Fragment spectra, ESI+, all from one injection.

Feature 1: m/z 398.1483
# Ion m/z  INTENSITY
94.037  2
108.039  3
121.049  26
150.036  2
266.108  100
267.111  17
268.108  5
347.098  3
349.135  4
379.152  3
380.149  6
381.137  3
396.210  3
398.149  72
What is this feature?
Ion C16H24N5O5S+, likely [M+H]+ of C16H23N5O5S; structure open. tR 598 s.
Ranked candidates for C16H23N5O5S [M+H]+: 2-Methylthioribosyl-trans-zeatin, CSc1nc(NCC=C(C)CO)c2ncn(C3OC(CO)C(O)C3O)c2n1 0.15; CSc1nc(NC(O)C=C(C)C)c2ncn(C3OC(CO)C(O)C3O)c2n1 0.11; not listed 0.74
Assigned peaks: 266.108 C11H16N5OS+; 398.149 precursor

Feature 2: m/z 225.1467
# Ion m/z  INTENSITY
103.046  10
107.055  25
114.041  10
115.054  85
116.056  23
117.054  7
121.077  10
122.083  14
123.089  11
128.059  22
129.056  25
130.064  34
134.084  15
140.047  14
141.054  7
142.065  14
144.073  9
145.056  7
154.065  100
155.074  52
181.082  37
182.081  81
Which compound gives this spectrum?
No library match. Formula: undetermined. Losses from the precursor: C3H9NO2 to 134.084. tR 588 s.

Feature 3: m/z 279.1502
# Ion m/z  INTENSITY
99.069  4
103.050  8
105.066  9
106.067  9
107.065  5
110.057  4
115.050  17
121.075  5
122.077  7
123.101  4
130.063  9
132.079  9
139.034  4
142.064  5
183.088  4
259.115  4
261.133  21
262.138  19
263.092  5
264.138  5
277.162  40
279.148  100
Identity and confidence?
Composition C18H19N2O+; not identified further. This ion alone may not settle the call. tR 541 s.

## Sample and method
Species: Bacillus tequilensis
MS platform: micrOTOF-Q II
Preparation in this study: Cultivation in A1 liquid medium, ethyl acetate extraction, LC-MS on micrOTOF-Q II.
Medium: A1 liquid medium
Extract: ethyl acetate
Method: micrOTOF-Q II
Material: bacterial culture extract
Strain: BRB-191
Title: Marine Bacteria from Sao / Brazil
Tags: Marine, Bacteria
MassIVE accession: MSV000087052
